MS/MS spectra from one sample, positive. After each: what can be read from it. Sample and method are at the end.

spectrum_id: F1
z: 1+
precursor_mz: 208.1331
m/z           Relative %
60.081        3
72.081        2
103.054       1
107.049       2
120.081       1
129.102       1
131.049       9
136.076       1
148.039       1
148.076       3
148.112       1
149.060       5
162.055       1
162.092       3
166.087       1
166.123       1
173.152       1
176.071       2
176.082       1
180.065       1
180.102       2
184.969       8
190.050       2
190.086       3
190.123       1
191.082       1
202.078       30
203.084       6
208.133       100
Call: Tentative composition C12H18NO2+. This spectrum alone may not be enough to confirm it. RT = 2.1 min

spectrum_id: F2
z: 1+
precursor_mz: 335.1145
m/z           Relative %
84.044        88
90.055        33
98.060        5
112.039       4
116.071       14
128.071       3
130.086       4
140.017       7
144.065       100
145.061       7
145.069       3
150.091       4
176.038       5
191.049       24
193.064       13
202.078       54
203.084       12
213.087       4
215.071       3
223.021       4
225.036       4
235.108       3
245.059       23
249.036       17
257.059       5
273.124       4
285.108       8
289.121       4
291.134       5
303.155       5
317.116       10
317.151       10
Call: Low-mass fragments fit 145.061 C5H9N2O3+, 144.065 C6H10NO3+, 116.071 C5H10NO2+, 98.060 C5H8NO+, 90.055 C3H8NO2+, 84.044 C4H6NO+. Often a marker: 84.044 (glutamate or glutamine fragment); isomers are possible. RT = 2.1 min

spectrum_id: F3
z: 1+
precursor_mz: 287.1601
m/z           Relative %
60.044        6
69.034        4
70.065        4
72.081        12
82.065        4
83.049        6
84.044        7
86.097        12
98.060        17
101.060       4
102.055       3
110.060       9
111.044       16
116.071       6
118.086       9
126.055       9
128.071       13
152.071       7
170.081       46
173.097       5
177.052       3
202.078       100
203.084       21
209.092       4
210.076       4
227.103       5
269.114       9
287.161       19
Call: Low-mass fragments fit 170.081 C8H12NO3+, 152.071 C8H10NO2+, 128.071 C6H10NO2+, 126.055 C6H8NO2+, 118.086 C5H12NO2+, 116.071 C5H10NO2+, 111.044 C6H7O2+, 110.060 C6H8NO+, 98.060 C5H8NO+, 86.097 C5H12N+, 84.044 C4H6NO+, 83.049 C5H7O+, 72.081 C4H10N+, 60.044 C2H6NO+. RT = 2.1 min

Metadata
Listed for the study as a whole: Synechococcus, environmental samples
MS platform: Orbitrap Exploris 480
Material: DOM extract with medium algal extract (15 ug)
Method: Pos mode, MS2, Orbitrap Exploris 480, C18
Dataset: DOM Interlab Ring Trial LCMS - Lab 26
